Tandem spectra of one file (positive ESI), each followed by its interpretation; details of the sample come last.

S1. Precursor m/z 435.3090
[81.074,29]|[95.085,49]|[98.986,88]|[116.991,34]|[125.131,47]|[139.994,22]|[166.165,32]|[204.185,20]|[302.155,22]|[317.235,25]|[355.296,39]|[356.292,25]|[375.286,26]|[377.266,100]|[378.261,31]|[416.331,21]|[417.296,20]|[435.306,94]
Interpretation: Ion formula probably C24H44NaO5+. Another ion of the same compound would help confirm this. Elutes at 442 s.

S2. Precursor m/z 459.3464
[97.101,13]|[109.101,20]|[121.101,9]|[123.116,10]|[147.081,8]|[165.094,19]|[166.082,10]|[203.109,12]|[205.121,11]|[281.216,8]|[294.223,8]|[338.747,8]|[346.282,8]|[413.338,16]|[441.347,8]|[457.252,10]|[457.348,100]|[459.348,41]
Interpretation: Ion formula probably C29H47O4+. Some main peaks are unassigned, so the spectrum may be mixed. Elutes at 440 s.

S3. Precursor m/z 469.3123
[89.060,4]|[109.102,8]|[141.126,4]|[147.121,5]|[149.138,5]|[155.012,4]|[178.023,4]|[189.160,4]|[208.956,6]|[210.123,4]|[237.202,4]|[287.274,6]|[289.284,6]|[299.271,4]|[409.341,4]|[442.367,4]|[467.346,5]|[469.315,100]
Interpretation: Ion formula probably C24H46NaO7+. Another ion of the same compound would help confirm this. Elutes at 455 s.

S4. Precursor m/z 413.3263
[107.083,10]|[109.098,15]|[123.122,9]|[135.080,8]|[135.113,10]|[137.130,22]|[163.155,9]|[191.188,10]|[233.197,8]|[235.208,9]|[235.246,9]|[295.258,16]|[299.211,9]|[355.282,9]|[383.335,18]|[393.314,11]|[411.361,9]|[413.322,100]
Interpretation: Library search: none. No confident formula. Small ions: 163.155 C6H19N4O+. Elutes at 446 s.

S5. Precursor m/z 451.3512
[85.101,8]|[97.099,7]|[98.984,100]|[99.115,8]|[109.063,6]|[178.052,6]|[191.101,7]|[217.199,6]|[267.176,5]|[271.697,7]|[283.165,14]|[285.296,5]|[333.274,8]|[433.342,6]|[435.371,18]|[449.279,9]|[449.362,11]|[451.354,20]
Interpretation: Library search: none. No confident formula. Small ions: 85.101 C6H13+. Elutes at 443 s.

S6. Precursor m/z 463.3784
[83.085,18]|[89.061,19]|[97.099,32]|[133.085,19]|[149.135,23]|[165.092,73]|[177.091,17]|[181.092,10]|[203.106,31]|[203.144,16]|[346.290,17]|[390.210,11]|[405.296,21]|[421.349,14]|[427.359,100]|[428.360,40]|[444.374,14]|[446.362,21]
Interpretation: Ion formula probably C29H51O4+. Elutes at 452 s.

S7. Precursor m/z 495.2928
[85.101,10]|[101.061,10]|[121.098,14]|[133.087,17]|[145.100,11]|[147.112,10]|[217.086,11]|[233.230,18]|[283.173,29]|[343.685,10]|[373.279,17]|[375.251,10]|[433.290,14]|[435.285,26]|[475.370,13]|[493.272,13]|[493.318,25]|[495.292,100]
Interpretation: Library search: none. No confident formula. Small ions: 147.112 C6H15N2O2+, 145.100 C11H13+, 101.061 C5H9O2+, 85.101 C6H13+. Elutes at 436 s.

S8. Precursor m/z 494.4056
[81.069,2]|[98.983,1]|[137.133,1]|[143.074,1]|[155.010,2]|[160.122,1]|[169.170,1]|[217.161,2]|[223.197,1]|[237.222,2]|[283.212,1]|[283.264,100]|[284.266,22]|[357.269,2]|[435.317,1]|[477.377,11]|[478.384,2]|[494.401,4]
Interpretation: Composition C26H56NO7+; not identified further. Some main peaks are unassigned, so the spectrum may be mixed. Elutes at 458 s.

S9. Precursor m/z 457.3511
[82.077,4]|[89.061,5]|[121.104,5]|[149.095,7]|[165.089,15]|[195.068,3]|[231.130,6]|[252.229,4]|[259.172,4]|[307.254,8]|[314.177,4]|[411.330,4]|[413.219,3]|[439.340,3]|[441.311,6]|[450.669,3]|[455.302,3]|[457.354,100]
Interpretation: Ion formula probably C26H49O6+. A better scan would help confirm this. Elutes at 442 s.

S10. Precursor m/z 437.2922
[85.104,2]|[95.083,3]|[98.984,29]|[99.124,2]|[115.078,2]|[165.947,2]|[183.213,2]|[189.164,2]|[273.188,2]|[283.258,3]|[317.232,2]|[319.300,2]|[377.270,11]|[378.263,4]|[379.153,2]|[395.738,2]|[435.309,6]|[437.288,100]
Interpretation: Ion formula probably C25H41O6+. A better scan would help confirm this. Elutes at 449 s.

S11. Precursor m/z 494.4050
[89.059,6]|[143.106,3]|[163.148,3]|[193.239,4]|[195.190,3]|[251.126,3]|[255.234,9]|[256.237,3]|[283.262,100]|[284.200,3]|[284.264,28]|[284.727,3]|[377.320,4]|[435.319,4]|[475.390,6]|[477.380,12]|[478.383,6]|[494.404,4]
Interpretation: Composition C26H56NO7+; not identified further. Some main peaks are unassigned, so the spectrum may be mixed. Elutes at 457 s.

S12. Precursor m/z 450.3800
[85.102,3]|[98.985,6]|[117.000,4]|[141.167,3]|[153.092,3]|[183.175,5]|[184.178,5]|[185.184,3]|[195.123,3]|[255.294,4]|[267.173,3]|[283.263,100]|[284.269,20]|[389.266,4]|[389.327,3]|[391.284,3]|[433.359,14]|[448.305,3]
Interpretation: Composition C24H52NO6+; not identified further. Some main peaks are unassigned, so the spectrum may be mixed. Elutes at 461 s.

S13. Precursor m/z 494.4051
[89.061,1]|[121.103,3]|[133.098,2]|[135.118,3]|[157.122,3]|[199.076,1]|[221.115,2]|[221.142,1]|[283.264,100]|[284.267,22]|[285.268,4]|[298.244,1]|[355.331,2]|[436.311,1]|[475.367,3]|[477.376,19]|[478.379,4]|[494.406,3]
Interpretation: Composition C26H56NO7+; not identified further. Some main peaks are unassigned, so the spectrum may be mixed. Elutes at 459 s.

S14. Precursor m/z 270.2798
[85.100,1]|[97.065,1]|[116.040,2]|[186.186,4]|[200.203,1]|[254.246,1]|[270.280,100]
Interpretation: Ion formula probably C17H36NO+. Elutes at 461 s.
Fragment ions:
- m/z 270.280 C17H36NO+ precursor
- m/z 186.186 C11H24NO+ (loss of C6H12)
- m/z 97.065 C6H9O+
- m/z 85.100 C6H13+
Ranked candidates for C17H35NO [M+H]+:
- N-hexylundecanamide, CCCCCCCCCCC(=O)NCCCCCC: 0.11
- something else: 0.89

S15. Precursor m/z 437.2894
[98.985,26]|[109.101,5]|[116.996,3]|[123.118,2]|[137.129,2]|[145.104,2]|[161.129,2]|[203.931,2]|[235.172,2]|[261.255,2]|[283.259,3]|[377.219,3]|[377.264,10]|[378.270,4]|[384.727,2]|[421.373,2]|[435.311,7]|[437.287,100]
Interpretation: Ion formula probably C25H41O6+. A better scan would help confirm this. Elutes at 449 s.

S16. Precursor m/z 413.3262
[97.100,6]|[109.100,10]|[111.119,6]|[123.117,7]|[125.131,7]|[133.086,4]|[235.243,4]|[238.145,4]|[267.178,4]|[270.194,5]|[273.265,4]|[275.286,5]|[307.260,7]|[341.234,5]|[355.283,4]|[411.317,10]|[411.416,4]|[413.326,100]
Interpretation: Ion formula probably C24H45O5+. A better scan would help confirm this. Elutes at 443 s.

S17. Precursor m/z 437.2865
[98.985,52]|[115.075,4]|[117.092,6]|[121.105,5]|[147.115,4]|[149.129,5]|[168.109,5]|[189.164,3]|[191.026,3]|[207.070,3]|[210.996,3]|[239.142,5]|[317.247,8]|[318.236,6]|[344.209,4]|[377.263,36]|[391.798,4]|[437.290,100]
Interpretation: Ion formula probably C25H41O6+. A better scan would help confirm this. Elutes at 436 s.

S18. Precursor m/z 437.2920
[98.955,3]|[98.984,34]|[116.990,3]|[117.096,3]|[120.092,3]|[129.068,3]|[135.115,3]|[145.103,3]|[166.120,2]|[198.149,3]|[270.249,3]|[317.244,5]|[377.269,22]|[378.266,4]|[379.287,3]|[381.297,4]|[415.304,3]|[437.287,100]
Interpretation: Ion formula probably C25H41O6+. A better scan would help confirm this. Elutes at 437 s.

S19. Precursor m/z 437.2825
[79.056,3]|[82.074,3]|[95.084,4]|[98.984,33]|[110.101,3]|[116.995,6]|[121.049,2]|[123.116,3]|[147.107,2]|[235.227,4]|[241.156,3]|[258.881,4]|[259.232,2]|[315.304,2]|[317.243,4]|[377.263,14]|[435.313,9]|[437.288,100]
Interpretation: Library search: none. No confident formula. Neutral losses: C2H4O2 to 377.263. Small ions: 123.116 C9H15+. Elutes at 451 s.

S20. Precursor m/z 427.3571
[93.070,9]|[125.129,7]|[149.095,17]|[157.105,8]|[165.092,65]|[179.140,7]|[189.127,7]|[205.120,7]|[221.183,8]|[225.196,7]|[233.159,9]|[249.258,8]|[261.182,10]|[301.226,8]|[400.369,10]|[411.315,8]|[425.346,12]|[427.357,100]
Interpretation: Ion formula probably C29H47O2+. Elutes at 451 s.

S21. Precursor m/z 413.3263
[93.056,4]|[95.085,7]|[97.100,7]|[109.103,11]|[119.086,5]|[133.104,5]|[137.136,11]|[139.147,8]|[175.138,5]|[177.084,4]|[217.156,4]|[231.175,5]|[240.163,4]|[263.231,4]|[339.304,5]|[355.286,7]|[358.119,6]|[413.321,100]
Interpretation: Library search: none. No confident formula. Small ions: 139.147 C10H19+, 119.086 C9H11+, 95.085 C7H11+. Elutes at 444 s.

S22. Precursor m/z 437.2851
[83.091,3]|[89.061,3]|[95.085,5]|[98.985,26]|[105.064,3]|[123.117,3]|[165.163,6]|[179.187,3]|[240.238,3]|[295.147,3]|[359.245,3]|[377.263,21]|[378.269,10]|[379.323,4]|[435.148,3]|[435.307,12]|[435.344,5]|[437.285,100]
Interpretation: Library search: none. No confident formula. Neutral losses: C2H4O2 to 377.263. Small ions: 165.163 C12H21+, 123.117 C9H15+, 95.085 C7H11+. Elutes at 448 s.

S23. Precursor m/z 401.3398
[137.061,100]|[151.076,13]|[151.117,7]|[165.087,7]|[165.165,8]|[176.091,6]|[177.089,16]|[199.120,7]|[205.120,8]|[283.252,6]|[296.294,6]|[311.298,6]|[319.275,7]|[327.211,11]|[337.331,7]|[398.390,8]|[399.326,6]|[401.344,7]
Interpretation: Composition C27H45O2+; not identified further. A better scan would help confirm this. Some main peaks are unassigned, so the spectrum may be mixed. Elutes at 457 s.

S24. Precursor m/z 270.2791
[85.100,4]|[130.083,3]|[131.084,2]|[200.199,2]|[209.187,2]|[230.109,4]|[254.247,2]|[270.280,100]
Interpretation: Ion formula probably C17H36NO+. Elutes at 460 s.

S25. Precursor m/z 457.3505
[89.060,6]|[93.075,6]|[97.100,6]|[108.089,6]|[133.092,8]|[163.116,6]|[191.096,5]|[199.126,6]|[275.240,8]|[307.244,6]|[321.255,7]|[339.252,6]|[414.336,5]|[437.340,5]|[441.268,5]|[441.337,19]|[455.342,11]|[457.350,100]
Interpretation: Ion formula probably C26H49O6+. A better scan would help confirm this. Elutes at 443 s.

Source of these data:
Organism: Homo sapiens
Mass spectrometer: maXis impact HD
Preparation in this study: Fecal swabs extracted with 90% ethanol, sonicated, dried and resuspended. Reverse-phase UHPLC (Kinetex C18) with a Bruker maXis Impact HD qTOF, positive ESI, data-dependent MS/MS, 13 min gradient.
Material: stool (fecal swab)
Method: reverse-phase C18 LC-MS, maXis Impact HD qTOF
Extract: 90% ethanol-water
Dataset: American Gut Phase 1 - Metabolomics
